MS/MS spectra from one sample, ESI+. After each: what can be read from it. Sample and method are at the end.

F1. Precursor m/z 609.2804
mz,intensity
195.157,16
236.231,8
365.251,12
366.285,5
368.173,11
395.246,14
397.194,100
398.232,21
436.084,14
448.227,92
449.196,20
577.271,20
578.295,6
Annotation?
[M+H]+ of C33H40N2O9; best candidate, uncertain: Reserpine, COC(=O)C1C2CC3c4[nH]c5cc(OC)ccc5c4CCN3CC2CC(OC(=O)c2cc(OC)c(OC)c(OC)c2)C1OC. This scan alone may not settle the call. Retention 49.4 min. Collision energy 35.
Candidates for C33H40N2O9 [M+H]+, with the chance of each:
0.51 Reserpine, COC(=O)C1C2CC3c4[nH]c5cc(OC)ccc5c4CCN3CC2CC(OC(=O)c2cc(OC)c(OC)c(OC)c2)C1OC
0.12 Methoserpidine, COC(=O)C1C2CC3c4[nH]c5ccc(OC)cc5c4CCN3CC2CC(OC(=O)c2cc(OC)c(OC)c(OC)c2)C1OC
0.37 something else
Peak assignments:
398.232 C24H32NO4+
448.227 C31H30NO2+
449.196 C27H29O6+

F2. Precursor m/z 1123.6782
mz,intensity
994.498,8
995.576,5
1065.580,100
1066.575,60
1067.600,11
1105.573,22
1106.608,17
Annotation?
Ion formula probably C60H92N8NaO11+. This scan alone may not settle the call. Some main peaks are unassigned, so the spectrum may be mixed. Retention 49.4 min. Collision energy 35.

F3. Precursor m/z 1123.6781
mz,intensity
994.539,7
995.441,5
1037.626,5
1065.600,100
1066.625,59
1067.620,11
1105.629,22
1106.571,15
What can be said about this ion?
[M+Na]+ of C60H92N8O11; a weak lead is Aureobasidin A, CCC(C)C1NC(=O)C2CCCN2C(=O)C(Cc2ccccc2)N(C)C(=O)C(Cc2ccccc2)NC(=O)C(C(C)C)N(C)C(=O)C(C(C)CC)OC(=O)C(C(C)(C)O)N(C)C(=O)C(CC(C)C)NC(=O)C(C(C)C)N(C)C1=O or something close to it. This scan alone may not settle the call. Retention 49.4 min. Collision energy 35.
Candidates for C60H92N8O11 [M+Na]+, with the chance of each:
0.68 Aureobasidin A, CCC(C)C1NC(=O)C2CCCN2C(=O)C(Cc2ccccc2)N(C)C(=O)C(Cc2ccccc2)NC(=O)C(C(C)C)N(C)C(=O)C(C(C)CC)OC(=O)C(C(C)(C)O)N(C)C(=O)C(CC(C)C)NC(=O)C(C(C)C)N(C)C1=O
0.32 something else
Peak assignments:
1065.600 C56H82N8NaO11+ (loss of C4H10)
1066.625 C57H85N7NaO11+ (loss of C3H7N)
1067.620 C56H84N8NaO11+ (loss of C4H8)

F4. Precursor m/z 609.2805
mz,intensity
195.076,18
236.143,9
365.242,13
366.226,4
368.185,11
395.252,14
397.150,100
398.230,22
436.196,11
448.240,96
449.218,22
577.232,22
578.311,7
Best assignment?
[M+H]+ of C33H40N2O9; best candidate, uncertain: Reserpine, COC(=O)C1C2CC3c4[nH]c5cc(OC)ccc5c4CCN3CC2CC(OC(=O)c2cc(OC)c(OC)c(OC)c2)C1OC. This scan alone may not settle the call. Retention 49.4 min. Collision energy 35.
Candidates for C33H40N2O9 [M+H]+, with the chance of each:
0.52 Reserpine, COC(=O)C1C2CC3c4[nH]c5cc(OC)ccc5c4CCN3CC2CC(OC(=O)c2cc(OC)c(OC)c(OC)c2)C1OC
0.11 Methoserpidine, COC(=O)C1C2CC3c4[nH]c5ccc(OC)cc5c4CCN3CC2CC(OC(=O)c2cc(OC)c(OC)c(OC)c2)C1OC
0.37 something else
Peak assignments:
195.076 C9H11N2O3+
236.143 C17H18N+
365.242 C20H33N2O4+
366.226 C20H32NO5+
368.185 C22H26NO4+
397.150 C19H25O9+
436.196 C22H30NO8+

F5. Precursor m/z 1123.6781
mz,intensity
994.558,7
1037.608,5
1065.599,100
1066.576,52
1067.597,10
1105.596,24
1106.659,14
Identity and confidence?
[M+Na]+ of C60H92N8O11; a weak lead is Aureobasidin A, CCC(C)C1NC(=O)C2CCCN2C(=O)C(Cc2ccccc2)N(C)C(=O)C(Cc2ccccc2)NC(=O)C(C(C)C)N(C)C(=O)C(C(C)CC)OC(=O)C(C(C)(C)O)N(C)C(=O)C(CC(C)C)NC(=O)C(C(C)C)N(C)C1=O or something close to it. This scan alone may not settle the call. Retention 49.4 min. Collision energy 35.
Candidates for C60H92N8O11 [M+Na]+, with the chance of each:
0.14 Aureobasidin A, CCC(C)C1NC(=O)C2CCCN2C(=O)C(Cc2ccccc2)N(C)C(=O)C(Cc2ccccc2)NC(=O)C(C(C)C)N(C)C(=O)C(C(C)CC)OC(=O)C(C(C)(C)O)N(C)C(=O)C(CC(C)C)NC(=O)C(C(C)C)N(C)C1=O
0.86 something else
Peak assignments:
1065.599 C56H82N8NaO11+ (loss of C4H10)
1106.659 C60H89N7NaO11+ (loss of NH3)

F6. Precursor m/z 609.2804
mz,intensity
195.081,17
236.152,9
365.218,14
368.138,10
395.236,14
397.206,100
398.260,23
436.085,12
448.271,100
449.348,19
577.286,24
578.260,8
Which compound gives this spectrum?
Ion formula probably C33H41N2O9+. Retention 49.4 min. Collision energy 35.
Peak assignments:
195.081 C14H11O+
365.218 C17H33O8+

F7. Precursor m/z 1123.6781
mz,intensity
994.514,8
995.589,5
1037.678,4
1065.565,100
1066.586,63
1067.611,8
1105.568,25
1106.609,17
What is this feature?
Ion formula probably C60H92N8NaO11+. This scan alone may not settle the call. Some main peaks are unassigned, so the spectrum may be mixed. Retention 49.4 min. Collision energy 35.

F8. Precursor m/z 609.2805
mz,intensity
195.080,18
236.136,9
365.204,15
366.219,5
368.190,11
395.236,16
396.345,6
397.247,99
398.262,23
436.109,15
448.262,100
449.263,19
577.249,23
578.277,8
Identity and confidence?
Likely Reserpine, COC(=O)C1C2CC3c4[nH]c5cc(OC)ccc5c4CCN3CC2CC(OC(=O)c2cc(OC)c(OC)c(OC)c2)C1OC or a close isomer (C33H40N2O9, [M+H]+). This scan alone may not settle the call. Retention 49.5 min. Collision energy 35.
Candidates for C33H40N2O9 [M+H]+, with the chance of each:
0.40 Reserpine, COC(=O)C1C2CC3c4[nH]c5cc(OC)ccc5c4CCN3CC2CC(OC(=O)c2cc(OC)c(OC)c(OC)c2)C1OC
0.14 Methoserpidine, COC(=O)C1C2CC3c4[nH]c5ccc(OC)cc5c4CCN3CC2CC(OC(=O)c2cc(OC)c(OC)c(OC)c2)C1OC
0.46 something else
Peak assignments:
195.080 C14H11O+
366.219 C27H28N+
368.190 C15H30NO9+
397.247 C24H33N2O3+
448.262 C32H34NO+
577.249 C32H37N2O8+ (loss of CH4O)

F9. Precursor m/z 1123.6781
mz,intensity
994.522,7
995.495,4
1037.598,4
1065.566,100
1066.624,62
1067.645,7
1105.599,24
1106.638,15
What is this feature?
Ion formula probably C60H92N8NaO11+. This scan alone may not settle the call. Some main peaks are unassigned, so the spectrum may be mixed. Retention 49.5 min. Collision energy 35.

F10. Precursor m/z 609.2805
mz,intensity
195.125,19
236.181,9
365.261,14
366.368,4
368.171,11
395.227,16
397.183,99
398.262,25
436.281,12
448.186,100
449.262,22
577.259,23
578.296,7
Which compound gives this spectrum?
[M+H]+ of C33H40N2O9; best candidate, uncertain: Reserpine, COC(=O)C1C2CC3c4[nH]c5cc(OC)ccc5c4CCN3CC2CC(OC(=O)c2cc(OC)c(OC)c(OC)c2)C1OC. This scan alone may not settle the call. Retention 49.5 min. Collision energy 35.
Candidates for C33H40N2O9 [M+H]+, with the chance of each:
0.58 Reserpine, COC(=O)C1C2CC3c4[nH]c5cc(OC)ccc5c4CCN3CC2CC(OC(=O)c2cc(OC)c(OC)c(OC)c2)C1OC
0.16 Methoserpidine, COC(=O)C1C2CC3c4[nH]c5ccc(OC)cc5c4CCN3CC2CC(OC(=O)c2cc(OC)c(OC)c(OC)c2)C1OC
0.26 something else
Peak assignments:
365.261 C24H33N2O+
368.171 C18H26NO7+
436.281 C28H38NO3+
577.259 C32H37N2O8+ (loss of CH4O)

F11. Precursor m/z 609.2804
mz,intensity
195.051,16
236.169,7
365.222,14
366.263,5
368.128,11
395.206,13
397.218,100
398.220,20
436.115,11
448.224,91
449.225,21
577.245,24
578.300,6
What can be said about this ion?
Ion formula probably C33H41N2O9+. Retention 49.5 min. Collision energy 35.

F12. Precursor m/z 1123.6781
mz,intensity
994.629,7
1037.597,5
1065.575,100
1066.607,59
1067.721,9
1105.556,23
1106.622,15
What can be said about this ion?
Ion formula probably C60H92N8NaO11+. This scan alone may not settle the call. Some main peaks are unassigned, so the spectrum may be mixed. Retention 49.5 min. Collision energy 35.

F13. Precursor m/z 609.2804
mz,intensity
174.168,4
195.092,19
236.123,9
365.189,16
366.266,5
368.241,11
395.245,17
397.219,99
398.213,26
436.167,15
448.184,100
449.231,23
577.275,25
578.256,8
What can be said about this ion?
[M+H]+ of C33H40N2O9; best candidate, uncertain: Reserpine, COC(=O)C1C2CC3c4[nH]c5cc(OC)ccc5c4CCN3CC2CC(OC(=O)c2cc(OC)c(OC)c(OC)c2)C1OC. Retention 49.5 min. Collision energy 35.
Candidates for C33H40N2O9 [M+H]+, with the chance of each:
0.56 Reserpine, COC(=O)C1C2CC3c4[nH]c5cc(OC)ccc5c4CCN3CC2CC(OC(=O)c2cc(OC)c(OC)c(OC)c2)C1OC
0.22 Methoserpidine, COC(=O)C1C2CC3c4[nH]c5ccc(OC)cc5c4CCN3CC2CC(OC(=O)c2cc(OC)c(OC)c(OC)c2)C1OC
0.04 COC(=O)C1=C(OC)C(OC(=O)c2cc(OC)c(OC)c(OC)c2)CC2CN3CCC4c5ccc(OC)cc5NC4C3CC12
0.18 something else
Peak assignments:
195.092 C13H11N2+
368.241 C20H34NO5+

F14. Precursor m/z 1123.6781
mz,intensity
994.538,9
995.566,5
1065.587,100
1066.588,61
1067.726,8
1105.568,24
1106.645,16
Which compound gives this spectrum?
Ion formula probably C60H92N8NaO11+. This scan alone may not settle the call. Some main peaks are unassigned, so the spectrum may be mixed. Retention 49.6 min. Collision energy 35.

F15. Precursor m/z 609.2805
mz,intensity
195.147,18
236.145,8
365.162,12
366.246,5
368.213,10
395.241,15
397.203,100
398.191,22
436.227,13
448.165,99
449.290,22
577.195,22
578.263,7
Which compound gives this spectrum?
[M+H]+ of C33H40N2O9; best candidate, uncertain: Reserpine, COC(=O)C1C2CC3c4[nH]c5cc(OC)ccc5c4CCN3CC2CC(OC(=O)c2cc(OC)c(OC)c(OC)c2)C1OC. This scan alone may not settle the call. Retention 49.6 min. Collision energy 35.
Candidates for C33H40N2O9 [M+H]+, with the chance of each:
0.52 Reserpine, COC(=O)C1C2CC3c4[nH]c5cc(OC)ccc5c4CCN3CC2CC(OC(=O)c2cc(OC)c(OC)c(OC)c2)C1OC
0.18 Methoserpidine, COC(=O)C1C2CC3c4[nH]c5ccc(OC)cc5c4CCN3CC2CC(OC(=O)c2cc(OC)c(OC)c(OC)c2)C1OC
0.03 COC(=O)C1=C(OC)C(OC(=O)c2cc(OC)c(OC)c(OC)c2)CC2CN3CCC4c5ccc(OC)cc5NC4C3CC12
0.27 something else
Peak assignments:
236.145 C17H18N+
397.203 C24H29O5+
398.191 C30H24N+
436.227 C30H30NO2+

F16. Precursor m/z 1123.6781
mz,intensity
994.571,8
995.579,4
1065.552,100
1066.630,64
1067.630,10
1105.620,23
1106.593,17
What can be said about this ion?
Ion formula probably C60H92N8NaO11+. This scan alone may not settle the call. Some main peaks are unassigned, so the spectrum may be mixed. Retention 49.6 min. Collision energy 35.

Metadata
Organism listed for the study: Cucurbita maxima
MS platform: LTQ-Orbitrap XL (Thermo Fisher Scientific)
Sample metadata: tissue: fruit; treatment: raw; isolate: KDRI2022_SE67_CM0001; organism: Cucurbita maxima
Data set: LC-MS analysis of boiled squash
Repository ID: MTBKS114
